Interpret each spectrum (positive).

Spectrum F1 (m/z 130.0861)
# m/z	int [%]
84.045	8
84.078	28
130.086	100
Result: Ion formula C6H12NO2+; adduct and structure open. A better scan would help confirm this. Retention 0.3 min.

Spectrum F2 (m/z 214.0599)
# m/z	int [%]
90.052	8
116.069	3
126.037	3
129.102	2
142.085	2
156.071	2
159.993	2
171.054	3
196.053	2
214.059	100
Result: Mass differences fit HNCO to 171.054. No confident formula. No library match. Retention 0.3 min.

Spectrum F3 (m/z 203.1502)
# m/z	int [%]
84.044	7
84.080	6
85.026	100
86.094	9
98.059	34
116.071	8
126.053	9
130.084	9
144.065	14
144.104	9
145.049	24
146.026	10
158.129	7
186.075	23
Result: By mass alone: 116.071 C5H10NO2+, 84.080 C5H10N+. Ranked ion formulas (unconfirmed): C8H19N4O2+ (score 0.13, explains 52%). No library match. Retention 0.3 min.

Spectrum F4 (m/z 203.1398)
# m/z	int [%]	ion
84.044	7	C4H6NO+
86.096	100	C5H12N+
102.036	20
114.092	7	C6H12NO+ (loss of C3H7NO2)
126.054	13	C6H8NO2+ (loss of C3H11NO)
130.048	10
138.057	30
144.065	16	C6H10NO3+ (loss of C3H9N)
166.082	9
168.064	18
172.116	10
176.107	8
186.077	16
203.140	96	precursor
Result: Ion C9H19N2O3+, likely [M+H]+ of C9H18N2O3; structure open. (p = 0.83). Retention 0.7 min.
Structure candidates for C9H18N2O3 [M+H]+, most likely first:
- Leu-ala, CC(C)CC(N)C(=O)NC(C)C(=O)O: 5%
- Ala-Leu, CC(C)CC(NC(=O)C(C)N)C(=O)O: 4%
- Ala-Ile, CCC(C)C(NC(=O)C(C)N)C(=O)O: 4%
- something else: 87%

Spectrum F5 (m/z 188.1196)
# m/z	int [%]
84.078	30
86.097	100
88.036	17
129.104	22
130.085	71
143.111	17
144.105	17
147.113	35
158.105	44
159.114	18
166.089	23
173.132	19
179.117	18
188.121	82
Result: By mass alone: 86.097 C5H12N+. Possible markers: 86.097 (leucine or isoleucine immonium). No confident formula. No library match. Retention 0.7 min.

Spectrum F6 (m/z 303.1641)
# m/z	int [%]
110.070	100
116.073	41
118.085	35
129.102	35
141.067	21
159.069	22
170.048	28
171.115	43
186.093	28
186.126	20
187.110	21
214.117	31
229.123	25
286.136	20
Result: Mass differences fit NH3 to 286.136. No confident formula. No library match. Retention 0.7 min.

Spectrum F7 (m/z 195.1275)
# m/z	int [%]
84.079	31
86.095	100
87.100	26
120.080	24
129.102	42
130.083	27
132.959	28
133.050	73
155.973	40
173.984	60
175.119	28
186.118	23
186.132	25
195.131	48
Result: No confident formula. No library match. Retention 0.8 min.

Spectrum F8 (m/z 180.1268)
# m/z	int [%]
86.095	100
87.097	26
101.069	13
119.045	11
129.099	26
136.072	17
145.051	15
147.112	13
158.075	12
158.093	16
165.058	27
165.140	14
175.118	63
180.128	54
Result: By mass alone: 86.095 C5H12N+. Possible markers: 86.095 (leucine or isoleucine immonium). No confident formula. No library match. Retention 0.8 min.

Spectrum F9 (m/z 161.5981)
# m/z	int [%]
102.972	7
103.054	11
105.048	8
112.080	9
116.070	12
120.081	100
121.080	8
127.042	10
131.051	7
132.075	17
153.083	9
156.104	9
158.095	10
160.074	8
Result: No confident formula. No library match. Retention 0.8 min.

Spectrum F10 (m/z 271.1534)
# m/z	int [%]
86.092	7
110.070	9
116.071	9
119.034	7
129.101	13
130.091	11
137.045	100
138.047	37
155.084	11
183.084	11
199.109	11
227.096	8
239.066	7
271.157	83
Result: No confident formula. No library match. Retention 0.9 min.

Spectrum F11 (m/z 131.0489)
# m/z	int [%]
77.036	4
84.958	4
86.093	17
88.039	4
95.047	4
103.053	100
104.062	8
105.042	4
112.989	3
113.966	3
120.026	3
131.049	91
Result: Ion formula C9H7O+; adduct and structure open. A better scan would help confirm this. Retention 1.0 min.

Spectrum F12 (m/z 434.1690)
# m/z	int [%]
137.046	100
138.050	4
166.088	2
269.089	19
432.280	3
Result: No confident formula. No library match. Retention 1.1 min.

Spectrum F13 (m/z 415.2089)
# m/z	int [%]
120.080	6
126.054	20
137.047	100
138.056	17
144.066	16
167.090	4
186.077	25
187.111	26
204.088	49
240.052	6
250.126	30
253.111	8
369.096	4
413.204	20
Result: By mass alone: 144.066 C6H10NO3+, 138.056 C7H8NO2+, 120.080 C8H10N+. No confident formula. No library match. Retention 1.1 min.

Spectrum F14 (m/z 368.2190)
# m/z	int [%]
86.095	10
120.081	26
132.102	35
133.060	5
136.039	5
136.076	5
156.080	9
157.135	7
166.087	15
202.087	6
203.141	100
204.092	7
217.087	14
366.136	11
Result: By mass alone: 156.080 C11H10N+, 120.081 C8H10N+, 86.095 C5H12N+. Possible markers: 120.081 (phenylalanine immonium). Ranked ion formulas (unconfirmed): C18H30N3O5+ (score 0.09, explains 75%). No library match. Retention 1.2 min.

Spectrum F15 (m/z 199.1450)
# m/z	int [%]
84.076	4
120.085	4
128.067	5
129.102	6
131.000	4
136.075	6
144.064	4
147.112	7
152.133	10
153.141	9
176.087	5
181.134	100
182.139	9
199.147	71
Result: Mass differences fit H2O to 181.134. Ranked ion formulas (unconfirmed): C10H19N2O2+ (score 0.85, explains 41%). If C10H19N2O2+: peaks explained: 181.134 C10H17N2O+, 147.112 C6H15N2O2+, 136.075 C8H10NO+, 129.102 C6H13N2O+. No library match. Retention 1.5 min.

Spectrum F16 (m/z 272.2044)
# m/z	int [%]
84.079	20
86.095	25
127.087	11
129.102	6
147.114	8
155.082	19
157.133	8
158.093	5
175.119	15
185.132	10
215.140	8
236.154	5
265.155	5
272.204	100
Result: No confident formula. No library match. Retention 1.6 min.

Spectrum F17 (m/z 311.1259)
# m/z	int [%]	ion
84.044	38	C4H6NO+
84.080	52	C5H10N+
86.095	76	C5H12N+
110.070	39
120.080	55	C8H10N+
129.102	42	C6H13N2O+
136.076	99	C8H10NO+
165.056	64	C9H9O3+
175.120	31
177.102	35	C10H13N2O+
182.083	78
197.129	49	C10H17N2O2+
213.125	100	C10H17N2O3+ (loss of C4H2O3)
311.126	77	precursor
Result: [M+H]+ of C14H18N2O6; a weak lead is alpha-Glutamyl-Tyrosine, NC(CCC(=O)O)C(=O)NC(Cc1ccc(O)cc1)C(=O)O or something close to it. (p = 0.65). Retention 1.7 min.
Structure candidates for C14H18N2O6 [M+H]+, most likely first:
- Glutamyltyrosine, NC(CCC(=O)NC(Cc1ccc(O)cc1)C(=O)O)C(=O)O: 30%
- alpha-Glutamyl-Tyrosine, NC(CCC(=O)O)C(=O)NC(Cc1ccc(O)cc1)C(=O)O: 24%
- tyrosylglutamic acid, NC(Cc1ccc(O)cc1)C(=O)NC(CCC(=O)O)C(=O)O: 4%
- something else: 42%

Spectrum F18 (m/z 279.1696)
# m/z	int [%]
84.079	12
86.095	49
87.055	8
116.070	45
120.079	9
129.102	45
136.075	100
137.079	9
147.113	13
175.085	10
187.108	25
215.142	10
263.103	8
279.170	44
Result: By mass alone: 116.070 C5H10NO2+, 87.055 C3H7N2O+. No confident formula. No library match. Retention 1.7 min.

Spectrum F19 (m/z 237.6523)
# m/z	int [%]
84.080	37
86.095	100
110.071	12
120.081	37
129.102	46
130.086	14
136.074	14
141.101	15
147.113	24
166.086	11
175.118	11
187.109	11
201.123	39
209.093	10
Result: No confident formula. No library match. Retention 1.8 min.

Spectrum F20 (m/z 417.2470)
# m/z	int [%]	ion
84.043	3
84.079	3
86.095	13
129.102	5	C6H13N2O+
136.076	3	C8H10NO+
143.119	3	C7H15N2O+
173.130	4
175.119	10	C6H15N4O2+
187.108	12	C8H15N2O3+
215.140	5	C10H19N2O3+
217.119	7
271.178	5
415.226	9
417.247	100	precursor
Result: Ion C17H33N6O6+, likely [M+H]+ of C17H32N6O6; structure open. Class: Polypeptides. (p = 0.75). Retention 1.9 min.
Structure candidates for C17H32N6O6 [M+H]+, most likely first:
- glutamylleucylarginine, CC(C)CC(NC(=O)C(N)CCC(=O)O)C(=O)NC(CCCN=C(N)N)C(=O)O: 8%
- CC(C)CC(NC(=O)CCC(N)C(=O)O)C(=O)NC(CCCN=C(N)N)C(=O)O: 4%
- CC(=O)OCC(N)C(=O)NC(CC(C)C)C(=O)NC(CCCN=C(N)N)C(=O)O (in silico): 3%
- something else: 85%

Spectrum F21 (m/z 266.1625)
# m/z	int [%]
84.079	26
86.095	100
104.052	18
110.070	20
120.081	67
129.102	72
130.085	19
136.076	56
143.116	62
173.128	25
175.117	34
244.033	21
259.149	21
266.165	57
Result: By mass alone: 120.081 C8H10N+. Possible markers: 120.081 (phenylalanine immonium). No confident formula. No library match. Retention 2.0 min.

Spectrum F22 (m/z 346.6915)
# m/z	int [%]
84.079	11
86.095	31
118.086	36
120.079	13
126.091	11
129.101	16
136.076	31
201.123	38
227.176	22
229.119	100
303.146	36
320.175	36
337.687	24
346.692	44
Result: By mass alone: 118.086 C5H12NO2+, 86.095 C5H12N+, 84.079 C5H10N+. Possible markers: 86.095 (leucine or isoleucine immonium). No confident formula. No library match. Retention 2.0 min.

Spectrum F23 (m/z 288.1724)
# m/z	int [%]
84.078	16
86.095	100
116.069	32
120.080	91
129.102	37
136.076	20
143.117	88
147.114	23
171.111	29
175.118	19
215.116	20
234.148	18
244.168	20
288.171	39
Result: By mass alone: 86.095 C5H12N+. Possible markers: 86.095 (leucine or isoleucine immonium). Ranked ion formulas (unconfirmed): C16H22N3O2+ (score 0.24, explains 56%). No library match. Retention 2.1 min.

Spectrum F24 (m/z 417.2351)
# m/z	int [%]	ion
86.095	50	C5H12N+
129.102	21	C6H13N2O+
136.076	13	C8H10NO+
173.129	19	C8H17N2O2+
186.088	23	C7H12N3O3+
189.125	13	C8H17N2O3+
215.141	100
229.156	21	C11H21N2O3+
231.172	15	C11H23N2O3+
243.135	15	C11H19N2O4+
285.156	14	C12H21N4O4+
414.724	23
415.226	28
417.236	52	precursor
Result: Ion C18H33N4O7+, likely [M+H]+ of C18H32N4O7; structure open. (p = 0.79). Retention 2.2 min.

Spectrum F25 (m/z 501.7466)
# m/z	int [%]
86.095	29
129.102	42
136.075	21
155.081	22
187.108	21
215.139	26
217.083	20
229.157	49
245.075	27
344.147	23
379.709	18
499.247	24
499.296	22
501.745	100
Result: By mass alone: 86.095 C5H12N+. Possible markers: 86.095 (leucine or isoleucine immonium). No confident formula. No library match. Retention 2.2 min.

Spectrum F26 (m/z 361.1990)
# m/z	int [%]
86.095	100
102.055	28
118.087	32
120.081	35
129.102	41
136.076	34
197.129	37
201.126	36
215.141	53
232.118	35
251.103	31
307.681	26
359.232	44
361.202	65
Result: Mass differences fit C6H10O4 to 215.141. By mass alone: 120.081 C8H10N+, 118.087 C5H12NO2+, 102.055 C4H8NO2+, 86.095 C5H12N+. Possible markers: 120.081 (phenylalanine immonium), 86.095 (leucine or isoleucine immonium). No confident formula. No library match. Retention 2.3 min.

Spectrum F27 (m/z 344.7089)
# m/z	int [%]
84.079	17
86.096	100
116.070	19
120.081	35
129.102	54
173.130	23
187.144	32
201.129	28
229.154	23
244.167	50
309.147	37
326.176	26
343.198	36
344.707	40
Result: By mass alone: 120.081 C8H10N+, 116.070 C5H10NO2+, 86.096 C5H12N+. Possible markers: 120.081 (phenylalanine immonium), 86.096 (leucine or isoleucine immonium). No confident formula. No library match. Retention 2.4 min.

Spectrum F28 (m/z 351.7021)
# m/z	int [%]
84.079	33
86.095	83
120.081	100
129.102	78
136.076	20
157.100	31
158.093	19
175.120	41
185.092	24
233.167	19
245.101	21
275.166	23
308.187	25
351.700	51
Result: By mass alone: 120.081 C8H10N+, 86.095 C5H12N+. Possible markers: 120.081 (phenylalanine immonium), 86.095 (leucine or isoleucine immonium). No confident formula. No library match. Retention 2.4 min.

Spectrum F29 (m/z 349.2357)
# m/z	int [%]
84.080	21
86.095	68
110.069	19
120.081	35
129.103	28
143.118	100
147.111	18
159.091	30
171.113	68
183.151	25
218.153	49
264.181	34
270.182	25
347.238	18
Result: By mass alone: 159.091 C10H11N2+, 129.103 C6H13N2O+, 120.081 C8H10N+, 84.080 C5H10N+. Possible markers: 159.091 (tryptophan immonium), 120.081 (phenylalanine immonium), 84.080 (lysine or pipecolate immonium). No confident formula. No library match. Retention 2.7 min.

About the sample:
Source: Mus musculus
Instrument: maXis
Preparation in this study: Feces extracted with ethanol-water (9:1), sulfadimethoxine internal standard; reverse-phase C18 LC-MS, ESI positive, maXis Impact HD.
Sample: treatment: high-fat diet; strain: C57Bl/6; genotype: Iga knockout; antibiotics: none; time: 11 months; method: reverse phase C18, ESI positive, maXis Impact HD; extract: ethanol-water (9:1); material: feces; health: obese no IgA
Study: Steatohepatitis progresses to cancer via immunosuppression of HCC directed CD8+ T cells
